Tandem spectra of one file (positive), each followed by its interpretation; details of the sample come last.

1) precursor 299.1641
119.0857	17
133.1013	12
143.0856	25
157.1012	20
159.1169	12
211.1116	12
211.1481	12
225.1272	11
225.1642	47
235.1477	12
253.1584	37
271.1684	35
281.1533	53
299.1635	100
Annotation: Composition C19H23O3+; not identified further. tR 7.6 min.
Fragment ions: 119.0857 C9H11+; 133.1013 C10H13+; 143.0856 C11H11+; 157.1012 C12H13+; 159.1169 C12H15+; 211.1116 C15H15O+ loss of C4H8O2; 211.1481 C16H19+ loss of C3H4O3; 225.1272 C16H17O+ loss of C3H6O2; 225.1642 C17H21+ loss of C2H2O3; 299.1635 C19H23O3+ precursor

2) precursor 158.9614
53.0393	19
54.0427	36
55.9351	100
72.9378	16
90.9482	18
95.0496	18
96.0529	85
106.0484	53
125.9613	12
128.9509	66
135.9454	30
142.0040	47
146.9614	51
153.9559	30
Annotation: Reads as inorganic or metal-containing ion. A better scan would help confirm this. tR 7.7 min.

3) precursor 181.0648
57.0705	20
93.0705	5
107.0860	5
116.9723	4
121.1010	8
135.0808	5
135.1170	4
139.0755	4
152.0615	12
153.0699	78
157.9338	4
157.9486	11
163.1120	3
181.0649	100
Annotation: Best ion formula, uncertain: C13H9O+. tR 7.7 min.
Candidates, with the chance of each: Fluorenone, O=C1c2ccccc2-c2ccccc21 as [M+H]+, p=10%; 4-phenylbenzoic-acid, O=C(O)c1ccc(-c2ccccc2)cc1 as [M+H-H2O]+, p=3%; none of these, p=87%
Fragment ions: 153.0699 C12H9+ loss of CO; 181.0649 C13H9O+ precursor

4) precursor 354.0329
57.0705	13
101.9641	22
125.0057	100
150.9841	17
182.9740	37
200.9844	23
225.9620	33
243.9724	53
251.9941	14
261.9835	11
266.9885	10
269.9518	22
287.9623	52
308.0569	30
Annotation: Reads as inorganic or metal-containing ion. tR 7.7 min.

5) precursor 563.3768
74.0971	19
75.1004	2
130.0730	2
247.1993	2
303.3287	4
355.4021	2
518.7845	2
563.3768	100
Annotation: Composition C27H56NaO10+; not identified further. This ion alone may not settle the call. tR 7.7 min.

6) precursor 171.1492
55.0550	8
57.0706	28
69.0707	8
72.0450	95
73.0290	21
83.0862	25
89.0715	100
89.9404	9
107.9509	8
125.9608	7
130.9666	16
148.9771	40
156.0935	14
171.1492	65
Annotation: Ion C9H19N2O+, likely [M+H]+ of C9H18N2O; structure open. tR 7.7 min.
Candidates for C9H18N2O [M+H]+, with the chance of each: 3-Cyclohexyl-1,1-dimethylurea, CN(C)C(=O)NC1CCCCC1, p=48%; none of these, p=52%
Fragment ions: 55.0550 C4H7+; 57.0706 C4H9+; 69.0707 C5H9+; 72.0450 C3H6NO+ loss of C6H13N; 83.0862 C6H11+ loss of C3H8N2O; 89.0715 C3H9N2O+ loss of C6H10; 171.1492 C9H19N2O+ precursor

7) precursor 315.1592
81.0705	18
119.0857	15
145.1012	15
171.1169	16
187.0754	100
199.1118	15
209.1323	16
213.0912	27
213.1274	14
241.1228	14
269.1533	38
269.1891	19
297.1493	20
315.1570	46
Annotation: Ion C19H23O4+, likely [M+H]+ of C19H22O4; structure open. tR 7.8 min.
Candidates for C19H22O4 [M+H]+, with the chance of each: CC(=O)c1ccc2c(c1)C(=O)CC1C(C)(C(=O)O)CCCC21C, p=47%; none of these, p=53%
Fragment ions: 81.0705 C6H9+; 119.0857 C9H11+; 145.1012 C11H13+; 171.1169 C13H15+; 187.0754 C12H11O2+; 199.1118 C14H15O+; 209.1323 C16H17+; 213.0912 C14H13O2+; 213.1274 C15H17O+; 241.1228 C16H17O2+ loss of C3H6O2; 297.1493 C19H21O3+ loss of H2O; 315.1570 C19H23O4+ precursor

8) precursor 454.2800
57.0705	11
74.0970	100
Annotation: Best ion formula, uncertain: C24H40NO7+. This ion alone may not settle the call. tR 7.8 min.
Fragment ions: 57.0705 C4H9+; 74.0970 C4H12N+

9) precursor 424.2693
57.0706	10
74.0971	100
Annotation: Best ion formula, uncertain: C23H38NO6+. A better scan would help confirm this. tR 7.8 min.
Fragment ions: 57.0706 C4H9+; 74.0971 C4H12N+

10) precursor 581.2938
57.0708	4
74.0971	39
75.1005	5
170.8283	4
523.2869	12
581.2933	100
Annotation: Composition C28H46NaO11+; not identified further. This ion alone may not settle the call. tR 7.8 min.

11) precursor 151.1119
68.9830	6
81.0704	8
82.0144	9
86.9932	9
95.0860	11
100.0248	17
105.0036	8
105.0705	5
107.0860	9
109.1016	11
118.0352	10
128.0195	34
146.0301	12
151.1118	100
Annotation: Composition C10H15O+; not identified further. tR 7.8 min.

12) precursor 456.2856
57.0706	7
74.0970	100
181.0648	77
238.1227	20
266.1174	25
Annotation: Low-mass fragments fit 74.0970 C4H12N+, 57.0706 C4H9+. tR 7.8 min.

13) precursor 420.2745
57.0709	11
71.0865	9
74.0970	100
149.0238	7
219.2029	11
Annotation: Best ion formula, uncertain: C24H38NO5+. This ion alone may not settle the call. tR 7.9 min.
Fragment ions: 57.0709 C4H9+; 71.0865 C5H11+; 74.0970 C4H12N+; 149.0238 C8H5O3+

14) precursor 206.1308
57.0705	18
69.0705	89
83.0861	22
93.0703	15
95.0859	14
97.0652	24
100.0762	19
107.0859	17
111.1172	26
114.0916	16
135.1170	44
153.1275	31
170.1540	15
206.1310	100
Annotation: Precursor loses HCl to 170.1540. Low-mass fragments fit 170.1540 C10H20NO+, 153.1275 C10H17O+, 135.1170 C10H15+, 114.0916 C6H12NO+, 111.1172 C8H15+, 107.0859 C8H11+, 100.0762 C5H10NO+, 97.0652 C6H9O+, 95.0859 C7H11+, 93.0703 C7H9+, 83.0861 C6H11+, 69.0705 C5H9+, 57.0705 C4H9+. tR 7.9 min.

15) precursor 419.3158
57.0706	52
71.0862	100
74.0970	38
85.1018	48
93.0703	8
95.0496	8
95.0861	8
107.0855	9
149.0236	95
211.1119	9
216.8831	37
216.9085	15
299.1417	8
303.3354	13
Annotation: Tentatively Diisononyl phthalate, CC(C)CCCCCCOC(=O)c1ccccc1C(=O)OCCCCCCC(C)C or a related isomer (C26H42O4, [M+H]+). Class: Benzene and substituted derivatives. tR 7.9 min.
Candidates for C26H42O4 [M+H]+, with the chance of each: Diisononyl phthalate, CC(C)CCCCCCOC(=O)c1ccccc1C(=O)OCCCCCCC(C)C, p=59%; Bis(3,5,5-trimethylhexyl) phthalate, CC(CCOC(=O)c1ccccc1C(=O)OCCC(C)CC(C)(C)C)CC(C)(C)C, p=4%; none of these, p=37%
Fragment ions: 57.0706 C4H9+; 71.0862 C5H11+; 85.1018 C6H13+; 93.0703 C7H9+; 95.0496 C6H7O+; 95.0861 C7H11+; 107.0855 C8H11+; 149.0236 C8H5O3+; 211.1119 C15H15O+

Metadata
Source given for the study: environmental samples
MS platform: Q Exactive HF
Preparation in this study: Seawater DOM solid-phase extracted on PPL cartridges; LC-MS/MS in positive mode on a Q Exactive HF.
Run details: extract: PPL solid-phase extraction; material: seawater dissolved organic matter; method: LC-MS/MS positive mode, Q Exactive HF; setting: incubation experiment E1
Project: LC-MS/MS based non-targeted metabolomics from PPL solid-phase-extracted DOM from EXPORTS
Tags: DOM, LC-MS/MS
